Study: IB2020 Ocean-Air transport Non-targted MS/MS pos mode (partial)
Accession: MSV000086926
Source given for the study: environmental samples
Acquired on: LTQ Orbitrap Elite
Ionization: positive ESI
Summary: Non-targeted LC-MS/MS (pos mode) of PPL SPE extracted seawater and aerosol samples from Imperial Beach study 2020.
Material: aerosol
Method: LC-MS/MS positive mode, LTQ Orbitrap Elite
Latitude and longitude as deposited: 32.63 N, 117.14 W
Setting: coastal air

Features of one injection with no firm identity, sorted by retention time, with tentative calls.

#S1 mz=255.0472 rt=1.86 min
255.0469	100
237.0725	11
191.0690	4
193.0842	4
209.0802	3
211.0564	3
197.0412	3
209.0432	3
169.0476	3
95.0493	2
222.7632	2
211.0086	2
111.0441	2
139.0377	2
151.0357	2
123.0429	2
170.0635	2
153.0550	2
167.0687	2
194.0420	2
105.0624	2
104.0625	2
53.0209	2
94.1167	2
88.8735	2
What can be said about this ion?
Losses from the precursor: CO2 to 211.0564, C3H2O3 to 169.0476. Small ions: 111.0441 C6H7O2+, 95.0493 C6H7O+. No formula scored well. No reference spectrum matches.

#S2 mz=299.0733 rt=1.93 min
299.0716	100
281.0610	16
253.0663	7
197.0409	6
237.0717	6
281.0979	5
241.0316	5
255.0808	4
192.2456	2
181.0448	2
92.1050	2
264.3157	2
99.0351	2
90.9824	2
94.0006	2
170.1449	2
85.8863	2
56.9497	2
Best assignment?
Tentative composition C11H16NaO8+. This scan alone may not settle the call.

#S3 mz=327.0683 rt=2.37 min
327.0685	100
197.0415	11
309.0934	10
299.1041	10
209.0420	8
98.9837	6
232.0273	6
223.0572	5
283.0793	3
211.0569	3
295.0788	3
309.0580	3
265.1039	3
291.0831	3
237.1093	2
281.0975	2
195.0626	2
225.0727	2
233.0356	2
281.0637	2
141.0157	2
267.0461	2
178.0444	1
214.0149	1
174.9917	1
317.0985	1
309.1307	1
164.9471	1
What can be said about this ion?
Likely formula C12H16O9 ([M+Na]+, ion C12H16NaO9+).

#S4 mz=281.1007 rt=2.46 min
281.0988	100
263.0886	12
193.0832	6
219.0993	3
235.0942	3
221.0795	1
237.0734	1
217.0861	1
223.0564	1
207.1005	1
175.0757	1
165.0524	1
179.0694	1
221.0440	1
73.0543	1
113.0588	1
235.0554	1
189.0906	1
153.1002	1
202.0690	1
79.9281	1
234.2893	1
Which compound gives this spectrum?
Losses from the precursor: H2O to 263.0886, CH2O2 to 235.0942, C2H4O2 to 221.0795. No formula scored well. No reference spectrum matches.

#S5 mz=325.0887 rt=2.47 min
325.0899	100	precursor
307.0790	11
281.0995	6	C12H18NaO6+
307.1157	6
235.0937	5	C11H16NaO4+
263.0869	5
237.0743	3	C12H13O5+
279.0829	2	C12H16NaO6+
237.1115	2
263.1239	2
165.0520	1	C7H10NaO3+
193.0474	1	C8H10NaO4+
161.0586	1	C10H9O2+
265.0671	1	C11H14NaO6+
139.0378	1	C7H7O3+
102.0890	1
98.1076	1
What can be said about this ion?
Likely formula C13H18O8 ([M+Na]+, ion C13H18NaO8+). Estimated probability 0.91.

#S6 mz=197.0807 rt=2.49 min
197.0805	100	precursor
179.1062	50
151.0750	37	C9H11O2+
179.0700	36	C10H11O3+
137.0596	20	C8H9O2+
135.1164	17
161.0956	11
137.0962	10
109.0644	10	C7H9O+
123.0793	8	C8H11O+
155.0693	7	C8H11O3+
107.0848	7	C8H11+
123.0430	7	C7H7O2+
169.0849	6	C9H13O3+
133.1004	6
165.0530	5
151.1109	5
95.0487	5	C6H7O+
155.0331	5	C7H7O4+
155.1057	4
161.0581	4
95.0847	4	C7H11+
105.0691	4	C8H9+
169.0488	4	C8H9O4+
137.0227	4	C7H5O3+
93.0691	4	C7H9+
127.0745	4	C7H11O2+
133.0639	4	C9H9O+
What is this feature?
Likely formula C10H12O4 ([M+H]+, ion C10H13O4+). Estimated probability 0.73.

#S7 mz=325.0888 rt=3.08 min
325.0902	100	precursor
265.0675	11	C11H14NaO6+
207.0622	7	C9H12NaO4+
307.1165	5
221.0778	3	C10H14NaO4+
253.0677	2	C10H14NaO6+
281.0984	2	C12H18NaO6+
307.0815	2
263.1259	2
237.0739	1
181.0475	1	C7H10NaO4+
225.0743	1	C11H13O5+
197.0429	1	C9H9O5+
279.0847	1
195.0631	1	C8H12NaO4+
211.0590	1	C10H11O5+
267.0851	1	C13H15O6+
209.0797	1	C11H13O4+
239.0531	1
293.0999	1
235.0947	1
293.0660	1
249.7442	1
263.0894	1
167.0321	1
165.0538	1	C9H9O3+
Annotation?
Tentative composition C13H18NaO8+. Estimated probability 0.68.

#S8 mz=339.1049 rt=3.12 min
339.1042	100	precursor
321.0941	11	C14H18NaO7+
295.1136	5	C13H20NaO6+
321.1304	5
277.1047	4	C13H18NaO5+
237.0725	4	C10H14NaO5+
249.1096	3	C12H18NaO4+
293.1002	3
279.0824	3	C12H16NaO6+
195.0630	2	C8H12NaO4+
197.0415	2	C7H10NaO5+
221.0797	2	C12H13O4+
223.0569	2	C9H12NaO5+
235.0946	2
261.0755	2	C14H13O5+
225.0747	1	C11H13O5+
251.0891	1	C11H16NaO5+
281.0991	1	C12H18NaO6+
263.0869	1
205.0855	1	C12H13O3+
275.0889	1	C13H16NaO5+
205.7773	1
147.0963	1
69.9882	1
201.7727	1
182.8467	1
307.0772	1	C13H16NaO7+
223.0936	1	C10H16NaO4+
What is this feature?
Tentative composition C14H20NaO8+. Estimated probability 0.89.

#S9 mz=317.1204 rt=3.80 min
317.1216	100	precursor
159.0649	58	C7H11O4+
217.1062	52	C10H17O5+
101.0229	9	C4H5O3+
113.0589	8	C6H9O2+
139.0751	7	C8H11O2+
141.0544	6	C7H9O3+
271.1354	5
271.0958	5
271.1689	5
150.9529	5
81.0696	5	C6H9+
299.0870	5
144.1771	5
216.0066	5
255.0940	5
185.8160	5
121.8372	5
60.9297	5
Best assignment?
Tentative composition C12H22NaO8+. This ion alone may not settle the call. Estimated probability 0.83.

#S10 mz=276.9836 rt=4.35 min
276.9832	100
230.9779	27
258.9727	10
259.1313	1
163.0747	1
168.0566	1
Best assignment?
Reads as inorganic or metal-containing ion. Estimated probability 0.80.

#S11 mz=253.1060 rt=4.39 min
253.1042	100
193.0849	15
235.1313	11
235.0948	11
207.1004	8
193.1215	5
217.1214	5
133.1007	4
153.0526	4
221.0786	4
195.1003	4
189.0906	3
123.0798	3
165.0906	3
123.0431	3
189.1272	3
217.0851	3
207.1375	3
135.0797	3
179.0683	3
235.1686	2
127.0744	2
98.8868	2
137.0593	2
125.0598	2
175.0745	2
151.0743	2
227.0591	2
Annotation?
Losses from the precursor: H2O to 235.0948, CH4O to 221.0786, CH2O2 to 207.1004, C2H4O2 to 193.0849. Small ions: 165.0906 C10H13O2+, 137.0593 C8H9O2+, 135.0797 C9H11O+, 133.1007 C10H13+, 125.0598 C7H9O2+, 123.0798 C8H11O+. No formula scored well. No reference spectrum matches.

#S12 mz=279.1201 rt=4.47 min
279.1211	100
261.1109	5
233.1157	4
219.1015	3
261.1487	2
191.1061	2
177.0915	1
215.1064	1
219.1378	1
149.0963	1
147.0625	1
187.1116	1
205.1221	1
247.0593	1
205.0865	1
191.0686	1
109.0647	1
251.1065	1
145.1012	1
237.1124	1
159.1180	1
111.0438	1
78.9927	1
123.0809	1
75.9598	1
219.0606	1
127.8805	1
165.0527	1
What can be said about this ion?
Small ions: 111.0438 C6H7O2+, 109.0647 C7H9O+. No formula scored well. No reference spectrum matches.

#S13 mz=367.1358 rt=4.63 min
367.1348	100	precursor
253.0676	14	C10H14NaO6+
249.1086	7	C12H18NaO4+
349.1237	5
349.1618	5
307.1150	4	C14H20NaO6+
335.1096	4	C15H20NaO7+
209.0779	4	C9H14NaO4+
225.0738	3
263.1252	3	C13H20NaO4+
197.0411	3	C7H10NaO5+
323.1453	3	C15H24NaO6+
305.1717	3
223.0953	3	C12H15O4+
211.0571	2	C8H12NaO5+
267.0826	2	C11H16NaO6+
293.0996	2	C13H18NaO6+
237.0730	2	C10H14NaO5+
221.0781	2	C10H14NaO4+
193.0843	2
321.1321	2
305.1343	2	C15H22NaO5+
291.1229	2
235.0938	2	C11H16NaO4+
303.1204	2	C15H20NaO5+
239.0883	2	C10H16NaO5+
285.1132	2
309.1306	2	C14H22NaO6+
What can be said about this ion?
Likely formula C16H24O8 ([M+Na]+, ion C16H24NaO8+). Estimated probability 0.83.

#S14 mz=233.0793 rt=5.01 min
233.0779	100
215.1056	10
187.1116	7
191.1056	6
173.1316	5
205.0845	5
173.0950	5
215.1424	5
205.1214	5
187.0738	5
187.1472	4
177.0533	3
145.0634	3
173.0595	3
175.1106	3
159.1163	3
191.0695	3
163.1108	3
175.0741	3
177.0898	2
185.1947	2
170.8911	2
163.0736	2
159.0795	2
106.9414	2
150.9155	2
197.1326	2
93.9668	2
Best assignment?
Losses from the precursor: CO to 205.0845, C2H2O to 191.0695, CH2O2 to 187.0738, C2H2O3 to 159.0795. Small ions: 159.0795 C11H11O+. No formula scored well. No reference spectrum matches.

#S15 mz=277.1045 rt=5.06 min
277.1039	100	precursor
217.0830	37	C11H14NaO3+
259.1320	6
231.1373	4
231.0996	4
259.0946	3
217.1216	3
163.0740	3	C10H11O2+
203.1061	2	C13H15O2+
259.1675	2
177.0898	2	C11H13O2+
235.1314	2
241.1216	2
161.0961	2	C11H13O+
219.1006	1
117.0511	1
159.1172	1
235.0928	1
137.0582	1
183.9316	1
132.0580	1
213.0898	1
58.8949	1
Best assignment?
Likely formula C13H18O5 ([M+Na]+, ion C13H18NaO5+). Estimated probability 0.86.

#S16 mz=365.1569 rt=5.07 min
365.1552	100	precursor
305.1353	7	C15H22NaO5+
319.1517	5
347.1828	4
347.1446	4	C17H24NaO6+
195.0629	4	C8H12NaO4+
321.1648	3
249.1083	3	C12H18NaO4+
209.0777	3	C9H14NaO4+
261.1444	3	C14H22NaO3+
333.1318	3
193.0831	3	C9H14NaO3+
261.1103	3
247.1290	2	C13H20NaO3+
219.0993	2	C11H16NaO3+
235.0938	2	C11H16NaO4+
307.1504	2	C15H24NaO5+
329.1364	2
303.1556	2	C16H24NaO4+
305.1001	1
337.0727	1
176.8335	1
247.0953	1	C14H15O4+
110.0428	1
347.1036	1
157.8429	1
130.9358	1
334.0379	1
What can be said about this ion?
Likely formula C17H26O7 ([M+Na]+, ion C17H26NaO7+). Estimated probability 0.76.

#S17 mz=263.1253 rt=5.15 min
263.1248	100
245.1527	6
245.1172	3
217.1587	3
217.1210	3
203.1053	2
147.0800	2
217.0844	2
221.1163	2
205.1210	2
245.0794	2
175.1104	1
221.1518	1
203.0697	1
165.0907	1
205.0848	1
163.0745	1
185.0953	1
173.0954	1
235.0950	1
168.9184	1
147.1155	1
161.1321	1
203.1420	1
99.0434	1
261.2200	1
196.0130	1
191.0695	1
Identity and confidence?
The ion is C13H20NaO4+. This ion alone may not settle the call.

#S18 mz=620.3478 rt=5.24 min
73.0280	100	C3H5O2+
133.0856	21	C6H13O3+
89.0593	19	C4H9O2+
205.1061	8	C9H17O5+
177.1114	5	C8H17O4+
117.0542	5	C5H9O3+
221.0306	4
99.0432	3
156.1004	3
540.8515	3
245.1138	3
125.9828	3
129.0188	3
87.1055	3
139.8911	3
What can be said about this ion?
Likely formula C26H50O15 ([M+NH4]+, ion C26H54NO15+). Estimated probability 0.84.
Structure candidates for C26H50O15 [M+NH4]+, most likely first: O=C(O)CCOCCOCCOCCOCCOCCOCCOCCOCCOCCOCCOCCC(=O)O: 0.47; something else: 0.53

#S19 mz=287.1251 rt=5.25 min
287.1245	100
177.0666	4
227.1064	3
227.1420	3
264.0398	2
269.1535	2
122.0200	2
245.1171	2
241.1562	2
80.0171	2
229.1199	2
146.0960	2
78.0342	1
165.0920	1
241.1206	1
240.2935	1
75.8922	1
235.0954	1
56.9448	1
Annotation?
The ion is C15H20NaO4+. This ion alone may not settle the call.
